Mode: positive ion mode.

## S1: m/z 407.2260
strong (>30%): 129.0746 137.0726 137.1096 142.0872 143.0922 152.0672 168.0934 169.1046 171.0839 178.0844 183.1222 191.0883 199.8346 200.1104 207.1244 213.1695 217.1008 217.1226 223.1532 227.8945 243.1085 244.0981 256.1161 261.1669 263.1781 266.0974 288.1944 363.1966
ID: Precursor loses C6H10O4 to 261.1669. Fragments with one fitting formula: 142.0872 C7H12NO2+. Elutes at 2.6 min.

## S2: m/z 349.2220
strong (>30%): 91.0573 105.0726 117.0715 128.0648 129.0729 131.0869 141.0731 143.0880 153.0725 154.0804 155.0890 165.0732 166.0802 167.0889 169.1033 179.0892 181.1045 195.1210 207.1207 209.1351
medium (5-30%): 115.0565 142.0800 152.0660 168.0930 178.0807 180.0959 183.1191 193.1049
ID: Fragments with one fitting formula: 131.0869 C10H11+, 117.0715 C9H9+. Elutes at 2.6 min.

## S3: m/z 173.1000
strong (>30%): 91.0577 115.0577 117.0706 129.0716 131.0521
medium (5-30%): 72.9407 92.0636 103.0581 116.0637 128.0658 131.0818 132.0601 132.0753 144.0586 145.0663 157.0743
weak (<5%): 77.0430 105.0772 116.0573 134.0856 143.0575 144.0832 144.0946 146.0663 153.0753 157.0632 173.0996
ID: Precursor loses C3H6 to 131.0521. Elutes at 2.4 min.

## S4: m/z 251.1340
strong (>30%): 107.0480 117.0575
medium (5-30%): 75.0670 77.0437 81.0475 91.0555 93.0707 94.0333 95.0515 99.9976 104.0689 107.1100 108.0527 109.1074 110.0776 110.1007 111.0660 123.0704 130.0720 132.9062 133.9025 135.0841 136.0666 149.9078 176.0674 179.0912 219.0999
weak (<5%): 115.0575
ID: Fragments with one fitting formula: 91.0555 C7H7+. Tentative formulas, best first: C12H19N4S+, score 0.08. Elutes at 2.5 min.

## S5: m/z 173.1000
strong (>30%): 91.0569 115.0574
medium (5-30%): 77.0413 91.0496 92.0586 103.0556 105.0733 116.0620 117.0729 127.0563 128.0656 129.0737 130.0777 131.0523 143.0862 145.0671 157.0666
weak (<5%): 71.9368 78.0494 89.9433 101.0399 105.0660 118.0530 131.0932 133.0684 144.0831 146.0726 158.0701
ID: No annotation. Elutes at 2.5 min.

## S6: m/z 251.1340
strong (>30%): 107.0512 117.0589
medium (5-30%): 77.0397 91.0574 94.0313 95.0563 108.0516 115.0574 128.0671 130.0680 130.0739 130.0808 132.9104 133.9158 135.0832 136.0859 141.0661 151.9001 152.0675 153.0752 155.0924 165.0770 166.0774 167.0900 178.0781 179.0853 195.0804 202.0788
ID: Fragments with one fitting formula: 77.0397 C6H5+. Tentative formulas, best first: C12H19N4S+, score 0.12. Elutes at 2.5 min.

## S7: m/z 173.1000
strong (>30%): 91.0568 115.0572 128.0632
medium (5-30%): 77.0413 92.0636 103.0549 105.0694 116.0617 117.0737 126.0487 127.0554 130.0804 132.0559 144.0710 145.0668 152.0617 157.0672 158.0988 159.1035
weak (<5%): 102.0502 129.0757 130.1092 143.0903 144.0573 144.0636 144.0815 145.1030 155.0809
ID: No confident match or formula. Elutes at 2.5 min.

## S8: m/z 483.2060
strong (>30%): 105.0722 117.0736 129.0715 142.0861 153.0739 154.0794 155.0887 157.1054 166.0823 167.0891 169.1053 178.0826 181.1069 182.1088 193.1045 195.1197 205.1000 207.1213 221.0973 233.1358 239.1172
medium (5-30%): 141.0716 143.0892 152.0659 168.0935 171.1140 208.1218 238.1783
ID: Fragments with one fitting formula: 171.1140 C8H15N2O2+, 141.0716 C11H9+, 129.0715 C10H9+. Elutes at 2.5 min.

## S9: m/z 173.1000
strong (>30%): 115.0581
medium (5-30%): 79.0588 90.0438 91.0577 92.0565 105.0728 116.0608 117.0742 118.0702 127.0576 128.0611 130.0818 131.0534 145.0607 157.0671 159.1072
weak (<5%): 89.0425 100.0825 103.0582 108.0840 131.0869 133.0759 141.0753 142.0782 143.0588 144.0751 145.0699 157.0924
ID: Precursor loses C3H6 to 131.0534, C2H6O to 127.0576. Tentative formulas, best first: C9H17OS+, score 0.17. Elutes at 2.4 min.

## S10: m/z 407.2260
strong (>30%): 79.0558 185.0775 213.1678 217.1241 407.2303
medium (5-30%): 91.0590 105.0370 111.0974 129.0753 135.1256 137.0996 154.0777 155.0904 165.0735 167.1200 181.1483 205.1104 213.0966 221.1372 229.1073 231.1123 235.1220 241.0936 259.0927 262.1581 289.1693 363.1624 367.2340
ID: Unassigned. Elutes at 2.5 min.

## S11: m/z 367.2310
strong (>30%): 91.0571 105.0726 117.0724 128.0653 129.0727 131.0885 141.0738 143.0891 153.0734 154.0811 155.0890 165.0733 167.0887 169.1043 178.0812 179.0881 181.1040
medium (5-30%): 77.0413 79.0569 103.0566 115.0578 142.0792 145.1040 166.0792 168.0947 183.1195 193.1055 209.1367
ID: Ion formula probably C24H31O3+. Some main peaks are unassigned, so the spectrum may be mixed. Elutes at 2.6 min.

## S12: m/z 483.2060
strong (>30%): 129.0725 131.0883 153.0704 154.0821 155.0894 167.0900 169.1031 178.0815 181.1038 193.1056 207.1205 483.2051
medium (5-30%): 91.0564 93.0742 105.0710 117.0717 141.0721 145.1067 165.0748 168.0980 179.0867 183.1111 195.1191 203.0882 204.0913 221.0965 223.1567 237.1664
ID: Fragments with one fitting formula: 169.1031 C13H13+, 105.0710 C8H9+. Elutes at 2.5 min.

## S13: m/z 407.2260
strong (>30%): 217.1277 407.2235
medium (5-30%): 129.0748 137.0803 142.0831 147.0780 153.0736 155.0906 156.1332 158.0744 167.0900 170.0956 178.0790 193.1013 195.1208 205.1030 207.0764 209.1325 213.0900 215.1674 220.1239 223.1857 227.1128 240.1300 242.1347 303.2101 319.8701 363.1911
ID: Unassigned. Elutes at 2.6 min.

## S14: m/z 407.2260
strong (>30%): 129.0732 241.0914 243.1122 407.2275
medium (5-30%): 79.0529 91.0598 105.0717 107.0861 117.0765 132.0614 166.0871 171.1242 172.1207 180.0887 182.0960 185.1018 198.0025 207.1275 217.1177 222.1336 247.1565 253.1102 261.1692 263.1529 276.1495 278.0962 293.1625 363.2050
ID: Fragments with one fitting formula: 107.0861 C8H11+. Elutes at 2.6 min.

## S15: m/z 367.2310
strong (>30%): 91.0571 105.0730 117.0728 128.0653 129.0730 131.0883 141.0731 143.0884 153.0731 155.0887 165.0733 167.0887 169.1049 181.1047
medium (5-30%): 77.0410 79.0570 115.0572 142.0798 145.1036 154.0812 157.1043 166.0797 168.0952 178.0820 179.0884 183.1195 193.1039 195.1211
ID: Ion formula probably C24H31O3+. Some main peaks are unassigned, so the spectrum may be mixed. Elutes at 2.5 min.

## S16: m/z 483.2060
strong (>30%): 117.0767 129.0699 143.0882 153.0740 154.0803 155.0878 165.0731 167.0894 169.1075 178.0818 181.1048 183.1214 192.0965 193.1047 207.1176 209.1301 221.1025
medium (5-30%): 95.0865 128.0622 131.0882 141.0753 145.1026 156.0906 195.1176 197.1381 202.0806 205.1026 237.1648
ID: Fragments with one fitting formula: 145.1026 C11H13+, 95.0865 C7H11+. Elutes at 2.5 min.

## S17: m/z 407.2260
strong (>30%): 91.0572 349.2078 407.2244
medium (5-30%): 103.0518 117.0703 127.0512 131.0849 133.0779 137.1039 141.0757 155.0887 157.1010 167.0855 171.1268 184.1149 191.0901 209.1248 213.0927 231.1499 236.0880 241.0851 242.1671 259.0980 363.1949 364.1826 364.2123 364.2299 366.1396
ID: Ion formula probably C26H31O4+. May be an in-source fragment. Some main peaks are unassigned, so the spectrum may be mixed. Elutes at 2.6 min.

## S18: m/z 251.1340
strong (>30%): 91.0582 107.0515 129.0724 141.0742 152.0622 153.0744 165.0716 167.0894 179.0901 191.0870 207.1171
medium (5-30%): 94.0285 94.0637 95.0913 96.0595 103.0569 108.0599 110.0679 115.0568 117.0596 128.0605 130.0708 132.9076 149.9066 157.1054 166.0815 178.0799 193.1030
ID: Not annotated. Elutes at 2.5 min.

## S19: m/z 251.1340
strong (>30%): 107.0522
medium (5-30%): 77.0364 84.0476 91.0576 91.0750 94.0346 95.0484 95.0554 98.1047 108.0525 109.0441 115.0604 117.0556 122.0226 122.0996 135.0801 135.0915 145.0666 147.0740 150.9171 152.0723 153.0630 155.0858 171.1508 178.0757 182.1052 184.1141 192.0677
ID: Fragments with one fitting formula: 117.0556 C5H9O3+. Elutes at 2.4 min.

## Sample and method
Species: Bacillus velezensis
MS platform: Xevo G2 Q-Tof
Preparation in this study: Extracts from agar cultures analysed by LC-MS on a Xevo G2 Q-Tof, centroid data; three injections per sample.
Medium: LB
Treatment: monoculture (no co-culture partner)
Project: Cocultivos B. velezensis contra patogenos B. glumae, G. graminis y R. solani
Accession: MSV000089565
